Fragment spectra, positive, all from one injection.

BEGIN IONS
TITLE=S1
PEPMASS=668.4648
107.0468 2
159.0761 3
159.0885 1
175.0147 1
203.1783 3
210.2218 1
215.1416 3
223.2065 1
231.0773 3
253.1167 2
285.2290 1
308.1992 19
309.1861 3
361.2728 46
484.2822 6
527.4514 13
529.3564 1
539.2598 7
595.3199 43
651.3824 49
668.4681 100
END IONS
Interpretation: Peaks explained: 484.2822 C25H43NO6P+, 361.2728 C23H37O3+, 215.1416 C15H19O+, 203.1783 C15H23+. Composition C37H67NO7P+; not identified further. tR 320 s.

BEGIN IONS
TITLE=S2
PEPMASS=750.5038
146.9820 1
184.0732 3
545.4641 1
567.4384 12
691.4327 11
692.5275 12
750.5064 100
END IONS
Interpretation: Main product ions: 691.4327 C37H65NaO8P+, 146.9820 C2H5NaO4P+. Composition C40H74NNaO8P+; not identified further. Likely class: Glycerophospholipids. tR 321 s.

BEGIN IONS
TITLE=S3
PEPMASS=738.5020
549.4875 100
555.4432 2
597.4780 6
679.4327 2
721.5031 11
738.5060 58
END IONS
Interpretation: Tentative composition C39H74NNaO8P+. tR 323 s.

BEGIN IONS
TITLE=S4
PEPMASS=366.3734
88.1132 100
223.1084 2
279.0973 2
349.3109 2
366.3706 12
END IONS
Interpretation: Composition C24H48NO+; not identified further. This scan alone may not settle the call. tR 325 s.

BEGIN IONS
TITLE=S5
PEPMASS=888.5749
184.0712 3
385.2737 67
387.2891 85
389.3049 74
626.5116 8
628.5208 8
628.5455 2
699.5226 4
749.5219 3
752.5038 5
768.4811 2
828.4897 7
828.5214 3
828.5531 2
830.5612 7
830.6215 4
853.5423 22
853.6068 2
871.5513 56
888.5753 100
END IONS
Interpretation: Fragment formulas: 871.5513 C50H80O10P+, 389.3049 C25H41O3+, 387.2891 C25H39O3+, 385.2737 C25H37O3+. Tentative composition C50H83NO10P+. tR 329 s.

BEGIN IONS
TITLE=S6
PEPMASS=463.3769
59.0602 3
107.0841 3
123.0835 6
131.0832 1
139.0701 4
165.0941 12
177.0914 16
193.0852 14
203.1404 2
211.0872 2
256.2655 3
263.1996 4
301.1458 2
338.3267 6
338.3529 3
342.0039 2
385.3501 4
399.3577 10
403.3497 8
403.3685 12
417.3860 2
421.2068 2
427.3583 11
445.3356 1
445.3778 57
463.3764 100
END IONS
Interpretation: Composition C29H51O4+; not identified further. This scan alone may not settle the call. tR 330 s.

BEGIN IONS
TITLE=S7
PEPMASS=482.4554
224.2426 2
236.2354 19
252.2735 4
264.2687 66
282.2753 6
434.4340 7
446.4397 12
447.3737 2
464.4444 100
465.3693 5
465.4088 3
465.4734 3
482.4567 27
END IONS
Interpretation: A weak lead: Cer 30:1;O2, C30H59NO3, [M+H]+. This scan alone may not settle the call. tR 331 s.

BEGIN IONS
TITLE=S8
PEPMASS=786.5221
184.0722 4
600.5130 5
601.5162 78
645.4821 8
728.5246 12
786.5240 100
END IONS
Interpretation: A weak lead: PS 36:3, C42H76NO10P, [M+H]+. This scan alone may not settle the call. tR 334 s.

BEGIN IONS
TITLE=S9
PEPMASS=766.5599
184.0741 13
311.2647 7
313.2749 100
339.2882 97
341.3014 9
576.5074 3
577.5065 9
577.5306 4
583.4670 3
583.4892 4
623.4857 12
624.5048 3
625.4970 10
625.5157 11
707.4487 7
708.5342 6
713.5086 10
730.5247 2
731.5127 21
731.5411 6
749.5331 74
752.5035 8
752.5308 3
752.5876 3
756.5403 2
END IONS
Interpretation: Fragment formulas: 749.5331 C40H78O10P+, 339.2882 C21H39O3+, 313.2749 C19H37O3+. Ion C40H81NO10P+, likely [M+NH4]+ of C40H77O10P; structure open. Likely class: Glycerophospholipids. tR 341 s.

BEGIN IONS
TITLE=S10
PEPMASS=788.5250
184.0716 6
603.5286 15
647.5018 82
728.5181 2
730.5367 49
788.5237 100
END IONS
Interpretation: Tentative composition C45H75NO8P+. This scan alone may not settle the call. tR 355 s.

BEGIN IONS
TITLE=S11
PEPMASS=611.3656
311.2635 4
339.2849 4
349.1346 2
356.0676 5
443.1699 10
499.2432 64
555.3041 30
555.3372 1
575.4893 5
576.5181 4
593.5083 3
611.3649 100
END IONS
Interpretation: Tentative composition C28H52N4NaO9+. This scan alone may not settle the call. tR 358 s.

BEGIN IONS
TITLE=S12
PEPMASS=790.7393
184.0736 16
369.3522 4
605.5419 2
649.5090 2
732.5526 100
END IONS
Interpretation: Tentative composition C54H96NO2+. Some main peaks are unassigned, so the spectrum may be mixed. tR 359 s.

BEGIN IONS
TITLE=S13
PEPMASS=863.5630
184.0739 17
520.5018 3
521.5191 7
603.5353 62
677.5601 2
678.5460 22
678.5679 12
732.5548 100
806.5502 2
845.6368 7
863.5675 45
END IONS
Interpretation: Ion C45H84O13P+, likely [M+H]+ of C45H83O13P; structure open. tR 359 s.

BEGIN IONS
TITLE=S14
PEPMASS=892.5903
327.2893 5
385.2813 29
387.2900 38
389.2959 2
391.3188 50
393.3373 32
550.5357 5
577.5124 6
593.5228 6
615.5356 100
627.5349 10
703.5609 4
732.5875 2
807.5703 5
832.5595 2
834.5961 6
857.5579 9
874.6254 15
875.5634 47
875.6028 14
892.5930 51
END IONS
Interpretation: Fragments: 615.5356 C40H71O4+, 391.3188 C25H43O3+. Tentative composition C46H87NO13P+. tR 360 s.

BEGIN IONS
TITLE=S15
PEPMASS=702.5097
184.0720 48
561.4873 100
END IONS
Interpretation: Fragments: 561.4873 C36H65O4+, 184.0720 C5H15NO4P+. Tentative composition C38H73NO8P+. Likely class: Glycerophospholipids. tR 361 s.

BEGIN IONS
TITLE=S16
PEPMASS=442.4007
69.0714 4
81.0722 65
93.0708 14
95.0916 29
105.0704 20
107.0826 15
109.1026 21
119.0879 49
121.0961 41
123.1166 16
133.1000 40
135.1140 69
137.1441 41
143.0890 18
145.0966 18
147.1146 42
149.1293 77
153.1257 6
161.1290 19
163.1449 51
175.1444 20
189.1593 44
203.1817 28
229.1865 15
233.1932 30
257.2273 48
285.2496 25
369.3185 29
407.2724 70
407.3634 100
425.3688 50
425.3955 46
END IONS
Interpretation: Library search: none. No formula scored well. Precursor loses H2O + NH3 to 407.3634. Fragments with one fitting formula: 145.0966 C6H13N2O2+, 123.1166 C9H15+, 121.0961 C4H13N2O2+, 105.0704 C8H9+. tR 368 s.

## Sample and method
Source: Homo sapiens
Genotype: PPP1R3B knockdown (shRNA 2640)
Treatment: oleic acid 200 uM
Time: 24 h
Material: cultured hepatoma cells
Strain: HuH-7 Lok
Medium: delipidated serum DMEM
Method: positive mode QTOF lipidomics
Study: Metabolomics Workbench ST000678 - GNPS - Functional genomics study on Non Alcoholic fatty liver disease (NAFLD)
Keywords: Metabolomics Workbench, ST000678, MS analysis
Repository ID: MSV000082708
